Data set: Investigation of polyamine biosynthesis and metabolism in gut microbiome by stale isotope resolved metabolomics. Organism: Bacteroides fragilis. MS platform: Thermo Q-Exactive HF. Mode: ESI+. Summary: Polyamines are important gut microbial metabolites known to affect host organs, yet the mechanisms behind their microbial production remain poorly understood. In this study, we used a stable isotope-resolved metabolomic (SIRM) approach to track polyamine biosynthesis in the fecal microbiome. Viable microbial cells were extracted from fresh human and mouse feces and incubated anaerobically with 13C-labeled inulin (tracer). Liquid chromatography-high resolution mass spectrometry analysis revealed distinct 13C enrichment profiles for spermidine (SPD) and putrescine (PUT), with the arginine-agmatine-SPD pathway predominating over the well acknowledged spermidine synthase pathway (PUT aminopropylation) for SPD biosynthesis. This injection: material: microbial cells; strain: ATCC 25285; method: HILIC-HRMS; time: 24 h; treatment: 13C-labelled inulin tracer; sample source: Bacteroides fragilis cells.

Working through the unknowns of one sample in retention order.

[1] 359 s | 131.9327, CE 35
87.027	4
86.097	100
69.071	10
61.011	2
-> Not annotated. The spectrum may be mixed.

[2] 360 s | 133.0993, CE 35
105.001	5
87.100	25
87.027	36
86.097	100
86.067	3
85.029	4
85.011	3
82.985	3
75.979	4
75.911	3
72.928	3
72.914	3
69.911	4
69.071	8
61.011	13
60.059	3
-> Low-mass fragments fit 86.097 C5H12N+, 69.071 C5H9+. Commonly read as 86.097 (leucine or isoleucine immonium), though other structures fit. The spectrum may be mixed.

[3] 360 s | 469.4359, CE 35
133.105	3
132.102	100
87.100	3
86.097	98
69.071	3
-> Best ion formula, uncertain: C28H57N2O3+. Class: Carboxylic acids and derivatives.
Peak formulas, by exact mass: 86.097 C5H12N+; 132.102 C6H14NO2+

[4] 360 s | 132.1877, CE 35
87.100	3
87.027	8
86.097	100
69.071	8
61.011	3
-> Unknown. The spectrum may be mixed.

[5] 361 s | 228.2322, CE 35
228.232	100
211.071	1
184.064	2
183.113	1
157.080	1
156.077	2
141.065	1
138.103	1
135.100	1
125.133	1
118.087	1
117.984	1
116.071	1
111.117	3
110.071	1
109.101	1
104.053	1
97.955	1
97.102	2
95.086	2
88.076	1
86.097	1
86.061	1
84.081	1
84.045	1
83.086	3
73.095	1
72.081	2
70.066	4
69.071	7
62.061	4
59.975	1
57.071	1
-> C14H30NO+; most likely C14H29NO as [M+H]+. No structure assigned.
Chance of each structure for C14H29NO [M+H]+: 2-(dodec-1-enylamino)ethanol, CCCCCCCCCCC=CNCCO, p=11%; 2-(cyclododecylamino)ethanol, OCCNC1CCCCCCCCCCC1, p=8%; other, p=81%
Peak formulas, by exact mass: 57.071 C4H9+; 62.061 C2H8NO+; 69.071 C5H9+; 70.066 C4H8N+; 72.081 C4H10N+; 83.086 C6H11+; 84.081 C5H10N+; 86.061 C4H8NO+; 86.097 C5H12N+; 88.076 C4H10NO+; 95.086 C7H11+; 97.102 C7H13+; 109.101 C8H13+; 111.117 C8H15+; 125.133 C9H17+; 228.232 precursor

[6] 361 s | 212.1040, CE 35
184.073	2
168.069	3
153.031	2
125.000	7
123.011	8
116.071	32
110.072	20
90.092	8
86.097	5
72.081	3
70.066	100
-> Tentative formulas, best first: C7H19NO4P+ 0.18. Low-mass fragments fit 116.071 C5H10NO2+, 110.072 C5H8N3+, 90.092 C4H12NO+, 86.097 C5H12N+, 70.066 C4H8N+. Commonly read as 110.072 (histidine immonium), 70.066 (proline immonium), though other structures fit. The spectrum may be mixed.

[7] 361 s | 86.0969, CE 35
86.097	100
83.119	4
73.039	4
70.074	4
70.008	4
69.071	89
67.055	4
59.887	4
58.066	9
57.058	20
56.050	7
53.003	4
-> Precursor loses NH3 to 69.071, C2H4 to 58.066. Low-mass fragments fit 69.071 C5H9+.

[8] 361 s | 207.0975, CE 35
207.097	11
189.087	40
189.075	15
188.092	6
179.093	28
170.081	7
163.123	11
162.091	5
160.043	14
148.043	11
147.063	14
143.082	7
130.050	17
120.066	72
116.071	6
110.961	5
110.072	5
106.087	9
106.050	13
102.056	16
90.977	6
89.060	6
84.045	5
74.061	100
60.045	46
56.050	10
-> [M+H]+ of C7H14N2O5; a weak lead is Serinylthreonine, CC(O)C(NC(=O)C(N)CO)C(=O)O or something close to it.
Chance of each structure for C7H14N2O5 [M+H]+: Serinylthreonine, CC(O)C(NC(=O)C(N)CO)C(=O)O, p=68%; other, p=32%
Peak formulas, by exact mass: 56.050 C3H6N+; 60.045 C2H6NO+; 74.061 C3H8NO+; 84.045 C4H6NO+; 89.060 C4H9O2+; 102.056 C4H8NO2+; 106.050 C3H8NO3+; 106.087 C4H12NO2+; 116.071 C5H10NO2+ (loss of C2H5NO3); 120.066 C4H10NO3+ (loss of C3H5NO2); 130.050 C5H8NO3+ (loss of C2H7NO2); 143.082 C6H11N2O2+ (loss of CH2O2 + H2O); 189.087 C7H13N2O4+ (loss of H2O); 207.097 precursor

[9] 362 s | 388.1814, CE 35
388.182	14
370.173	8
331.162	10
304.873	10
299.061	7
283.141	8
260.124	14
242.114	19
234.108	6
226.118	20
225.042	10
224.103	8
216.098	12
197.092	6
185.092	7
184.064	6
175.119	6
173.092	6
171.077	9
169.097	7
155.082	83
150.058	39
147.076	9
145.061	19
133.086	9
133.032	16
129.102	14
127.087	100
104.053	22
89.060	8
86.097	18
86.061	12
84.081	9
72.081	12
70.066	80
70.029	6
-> C15H26N5O7+; most likely C15H25N5O7 as [M+H]+. No structure assigned.
Peak formulas, by exact mass: 70.029 C3H4NO+; 70.066 C4H8N+; 72.081 C4H10N+; 84.081 C5H10N+; 86.061 C4H8NO+; 86.097 C5H12N+; 89.060 C4H9O2+; 127.087 C6H11N2O+; 129.102 C6H13N2O+; 133.086 C6H13O3+; 145.061 C5H9N2O3+; 147.076 C5H11N2O3+; 155.082 C7H11N2O2+; 169.097 C8H13N2O2+; 171.077 C7H11N2O3+; 173.092 C7H13N2O3+; 175.119 C6H15N4O2+; 185.092 C8H13N2O3+; 197.092 C9H13N2O3+; 216.098 C8H14N3O4+; 224.103 C10H14N3O3+; 225.042 C13H7NO3+•; 226.118 C10H16N3O3+; 234.108 C8H16N3O5+; 242.114 C10H16N3O4+; 260.124 C10H18N3O5+; 283.141 C12H19N4O4+; 331.162 C13H23N4O6+ (loss of C2H3NO); 370.173 C15H24N5O6+ (loss of H2O); 388.182 precursor

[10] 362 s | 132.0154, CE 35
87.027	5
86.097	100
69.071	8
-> Not annotated. The spectrum may be mixed.

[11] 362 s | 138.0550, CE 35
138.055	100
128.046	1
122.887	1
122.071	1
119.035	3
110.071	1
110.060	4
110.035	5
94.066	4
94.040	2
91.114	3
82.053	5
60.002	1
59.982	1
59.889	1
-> The ion is C7H8NO2+.

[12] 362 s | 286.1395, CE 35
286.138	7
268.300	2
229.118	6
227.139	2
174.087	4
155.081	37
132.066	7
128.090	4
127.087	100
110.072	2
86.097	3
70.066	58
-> [M+H]+ of C12H19N3O5; a weak lead is Glycyl-prolyl-hydroxyproline, NCC(=O)N1CCCC1C(=O)N1CC(O)CC1C(=O)O or something close to it. Class: Carboxylic acids and derivatives.
Chance of each structure for C12H19N3O5 [M+H]+: Glycyl-prolyl-hydroxyproline, NCC(=O)N1CCCC1C(=O)N1CC(O)CC1C(=O)O, p=70%; Gly-Pro-Hyp, NCC(=O)N1CCCC1C(=O)N1CCC(O)C1C(=O)O, p=3%; other, p=27%
Peak formulas, by exact mass: 70.066 C4H8N+; 127.087 C6H11N2O+; 132.066 C5H10NO3+; 155.081 C7H11N2O2+; 174.087 C6H12N3O3+; 229.118 C10H17N2O4+ (loss of C2H3NO); 286.138 precursor

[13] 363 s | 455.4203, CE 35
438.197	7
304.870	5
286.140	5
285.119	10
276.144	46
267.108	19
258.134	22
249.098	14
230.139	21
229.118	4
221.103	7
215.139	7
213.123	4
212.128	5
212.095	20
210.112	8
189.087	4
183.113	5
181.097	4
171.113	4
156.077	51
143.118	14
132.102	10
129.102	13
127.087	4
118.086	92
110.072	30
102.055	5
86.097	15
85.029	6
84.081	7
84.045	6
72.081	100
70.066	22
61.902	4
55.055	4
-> Low-mass fragments fit 156.077 C6H10N3O2+, 143.118 C7H15N2O+, 132.102 C6H14NO2+, 129.102 C6H13N2O+, 118.086 C5H12NO2+, 110.072 C5H8N3+, 86.097 C5H12N+, 85.029 C4H5O2+, 84.081 C5H10N+, 84.045 C4H6NO+, 72.081 C4H10N+, 70.066 C4H8N+. Commonly read as 110.072 (histidine immonium), 86.097 (leucine or isoleucine immonium), 70.066 (proline immonium), though other structures fit.

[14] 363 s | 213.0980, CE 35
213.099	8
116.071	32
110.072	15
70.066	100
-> Best ion formula, uncertain: C7H18NO4S+. What was isolated is the M+1 isotope of that ion. The spectrum may be mixed.

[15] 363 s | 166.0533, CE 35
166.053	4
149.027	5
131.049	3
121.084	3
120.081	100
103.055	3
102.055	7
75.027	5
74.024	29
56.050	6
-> Likely Methionine sulfoxide, C[S+]([O-])CCC(N)C(=O)O (C5H11NO3S, [M+H]+). Much of the strong signal is not assigned to this ion. The spectrum may be mixed.
